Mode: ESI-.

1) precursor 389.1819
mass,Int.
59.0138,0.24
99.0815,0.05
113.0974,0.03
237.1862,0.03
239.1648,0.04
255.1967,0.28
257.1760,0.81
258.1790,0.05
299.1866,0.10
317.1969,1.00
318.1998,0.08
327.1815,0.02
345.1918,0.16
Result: Best ion formula, uncertain: C18H29O9-. Confidence 0.78. CE 27.5.
Peak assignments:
  345.1918 = C17H29O7- (loss of CO2)
  317.1969 = C16H29O6- (loss of C2O3)
  299.1866 = C16H27O5- (loss of C2H2O4)
  257.1760 = C14H25O4- (loss of C4H4O5)
  255.1967 = C15H27O3- (loss of C3H2O6)
  99.0815 = C6H11O-
  59.0138 = C2H3O2-

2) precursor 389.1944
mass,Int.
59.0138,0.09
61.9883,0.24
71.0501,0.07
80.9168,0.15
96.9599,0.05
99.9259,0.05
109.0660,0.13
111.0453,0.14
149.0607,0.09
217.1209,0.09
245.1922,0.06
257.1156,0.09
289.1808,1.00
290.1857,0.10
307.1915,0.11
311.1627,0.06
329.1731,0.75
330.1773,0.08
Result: Mass differences fit C2H4O2 to 329.1731. Fragments with one fitting formula: 111.0453 C6H7O2-, 109.0660 C7H9O-, 71.0501 C4H7O-, 59.0138 C2H3O2-. Formula: undetermined. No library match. CE 27.5.

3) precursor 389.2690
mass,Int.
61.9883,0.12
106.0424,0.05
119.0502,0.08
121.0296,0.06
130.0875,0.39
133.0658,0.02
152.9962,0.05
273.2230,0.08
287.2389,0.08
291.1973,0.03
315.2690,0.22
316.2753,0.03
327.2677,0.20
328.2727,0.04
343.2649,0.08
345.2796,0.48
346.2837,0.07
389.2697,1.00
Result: Mass differences fit CO2 to 345.2796, CH2O2 to 343.2649, C2H2O3 to 315.2690. Fragments with one fitting formula: 130.0875 C6H12NO2-. Formula: undetermined. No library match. CE 27.5.

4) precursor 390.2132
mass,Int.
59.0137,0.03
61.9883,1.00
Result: Tentative formulas, best first: C18H32NO8- 0.84. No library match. CE 27.5.

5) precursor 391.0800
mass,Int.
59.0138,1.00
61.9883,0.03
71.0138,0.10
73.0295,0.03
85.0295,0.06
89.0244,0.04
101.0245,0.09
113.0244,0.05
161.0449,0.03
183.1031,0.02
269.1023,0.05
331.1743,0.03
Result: Best ion formula, uncertain: C16H20ClO9-. Confidence 0.51. CE 27.5.
Peak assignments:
  113.0244 = C5H5O3-
  101.0245 = C4H5O3-
  85.0295 = C4H5O2-
  71.0138 = C3H3O2-
  59.0138 = C2H3O2-

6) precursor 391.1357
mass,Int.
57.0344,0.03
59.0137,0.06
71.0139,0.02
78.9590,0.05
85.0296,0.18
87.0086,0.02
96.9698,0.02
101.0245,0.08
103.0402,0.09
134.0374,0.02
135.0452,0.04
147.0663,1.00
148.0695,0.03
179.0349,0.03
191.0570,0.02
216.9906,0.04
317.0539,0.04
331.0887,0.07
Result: Fragments with one fitting formula: 147.0663 C6H11O4-, 103.0402 C4H7O3-, 101.0245 C4H5O3-, 85.0296 C4H5O2-, 59.0137 C2H3O2-. Formula: undetermined. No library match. CE 27.5.

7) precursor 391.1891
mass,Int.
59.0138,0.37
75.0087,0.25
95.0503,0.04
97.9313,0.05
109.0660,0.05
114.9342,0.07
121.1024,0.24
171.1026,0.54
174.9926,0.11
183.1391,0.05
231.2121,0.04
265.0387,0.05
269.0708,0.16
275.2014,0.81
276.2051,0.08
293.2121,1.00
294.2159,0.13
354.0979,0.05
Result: Mass differences fit H3PO4 to 293.2121. Fragments with one fitting formula: 171.1026 C9H15O3-, 121.1024 C9H13-, 75.0087 C2H3O3-, 59.0138 C2H3O2-. Formula: undetermined. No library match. CE 27.5.

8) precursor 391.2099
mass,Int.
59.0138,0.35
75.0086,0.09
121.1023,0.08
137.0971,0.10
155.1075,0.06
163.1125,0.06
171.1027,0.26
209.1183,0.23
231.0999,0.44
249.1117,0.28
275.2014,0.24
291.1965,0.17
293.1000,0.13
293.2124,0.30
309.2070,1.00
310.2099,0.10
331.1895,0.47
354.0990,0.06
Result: Mass differences fit C2H4O2 to 331.1895. Fragments with one fitting formula: 171.1027 C9H15O3-, 155.1075 C9H15O2-, 137.0971 C9H13O-, 121.1023 C9H13-, 75.0086 C2H3O3-, 59.0138 C2H3O2-. Formula: undetermined. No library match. CE 27.5.

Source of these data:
Species named by the depositors: Rostellularia procumbens
Mass spectrometer: Q Exactive
Title: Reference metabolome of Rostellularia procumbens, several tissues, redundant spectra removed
